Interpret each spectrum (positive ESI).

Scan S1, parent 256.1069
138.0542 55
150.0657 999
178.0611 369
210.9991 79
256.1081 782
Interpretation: Losses from the precursor: C6H6 to 178.0611. Assigned ions: 178.0611 C8H8N3O2+, 150.0657 C7H8N3O+, 138.0542 C7H8NO2+. Best ion formula, uncertain: C14H14N3O2+. (p = 0.70). Observed at 4.8 min.

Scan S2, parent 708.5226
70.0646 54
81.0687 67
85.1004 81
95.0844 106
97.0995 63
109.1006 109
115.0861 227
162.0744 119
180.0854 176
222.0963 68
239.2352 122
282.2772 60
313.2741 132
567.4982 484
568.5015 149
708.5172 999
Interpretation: Fragments with one fitting formula: 115.0861 C5H11N2O+, 109.1006 C8H13+, 85.1004 C6H13+. Observed at 16.9 min.

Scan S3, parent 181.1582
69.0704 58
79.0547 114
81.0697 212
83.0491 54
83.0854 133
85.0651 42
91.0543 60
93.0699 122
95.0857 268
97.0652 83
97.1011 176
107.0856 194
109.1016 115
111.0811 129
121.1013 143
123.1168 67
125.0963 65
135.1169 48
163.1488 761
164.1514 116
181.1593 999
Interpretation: The ion is C12H21O+. (p = 1.00). Observed at 11.6 min.

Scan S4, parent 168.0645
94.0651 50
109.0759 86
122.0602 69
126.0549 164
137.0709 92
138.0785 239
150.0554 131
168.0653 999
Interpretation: Losses from the precursor: C2H2O to 126.0549, CH2O2 to 122.0602, C2H2O3 to 94.0651. Main product ions: 150.0554 C8H8NO2+, 126.0549 C6H8NO2+, 122.0602 C7H8NO+. Ion C8H10NO3+, likely [M+H]+ of C8H9NO3; structure open. Observed at 5.1 min.

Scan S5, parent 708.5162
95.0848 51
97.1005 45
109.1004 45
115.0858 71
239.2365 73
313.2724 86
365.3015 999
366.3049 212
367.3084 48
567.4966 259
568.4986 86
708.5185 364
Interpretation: Losses from the precursor: C2H8NO4P to 567.4966. Peaks explained: 567.4966 C35H67O5+, 365.3015 C23H41O3+, 313.2724 C19H37O3+. Best ion formula, uncertain: C37H75NO9P+. (p = 0.54). Observed at 17.5 min.

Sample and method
Organism or sample type: Burkholderia
Instrument: impact
This injection: medium: LB; extract: ethyl acetate; strain: Burkholderia cenocepacia C5424; time: 48 h
Study: Burkholderia trimethoprim LB
Tags: Burkholderia, Trimethoprim
